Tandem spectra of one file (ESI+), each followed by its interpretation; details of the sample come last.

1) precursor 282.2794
> 30 % | 282.279 [precursor] / 72.080 [C4H10N+] / 57.070 [C4H9+]
5–30 % | 69.069 [C5H9+] / 134.096 / 83.085 [C6H11+] / 97.101 [C7H13+] / 81.069 [C6H9+] / 95.085 [C7H11+] / 67.054 [C5H7+] / 93.069 [C7H9+] / 142.122 [C8H16NO+] / 71.085 [C5H11+] / 128.106 [C7H14NO+] / 97.064 [C6H9O+] / 121.101 [C9H13+] / 100.075 [C5H10NO+] / 135.116 [C10H15+] / 107.085 [C8H11+]
≤ 5 % | 111.080 [C7H11O+] / 211.135 / 98.059 [C5H8NO+] / 70.065 [C4H8N+] / 86.060 [C4H8NO+] / 109.101 / 111.116 / 149.132 / 114.091
What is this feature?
Likely formula C18H35NO ([M+H]+, ion C18H36NO+). Estimated probability 0.90. Elutes at 15.1 min.
Structure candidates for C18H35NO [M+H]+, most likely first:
  10% 1-pyrrolidin-1-yltetradecan-1-one, CCCCCCCCCCCCCC(=O)N1CCCC1
  90% not listed

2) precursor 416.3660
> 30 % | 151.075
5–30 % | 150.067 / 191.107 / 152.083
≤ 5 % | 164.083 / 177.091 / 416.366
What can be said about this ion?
Low-mass fragments fit 151.075 C9H11O2+. Formula candidates: C24H51NO2P+ 0.13. Elutes at 15.2 min.

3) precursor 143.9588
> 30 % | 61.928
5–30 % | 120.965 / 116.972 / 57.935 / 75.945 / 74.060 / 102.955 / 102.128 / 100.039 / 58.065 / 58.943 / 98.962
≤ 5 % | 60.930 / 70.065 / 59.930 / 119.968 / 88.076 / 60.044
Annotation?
Reads as inorganic or metal-containing ion. Estimated probability 0.80. Elutes at 15.2 min.

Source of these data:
Sample origin: Piper arboreum
Method: Orbitrap ID-X, LC-MS/MS
Project: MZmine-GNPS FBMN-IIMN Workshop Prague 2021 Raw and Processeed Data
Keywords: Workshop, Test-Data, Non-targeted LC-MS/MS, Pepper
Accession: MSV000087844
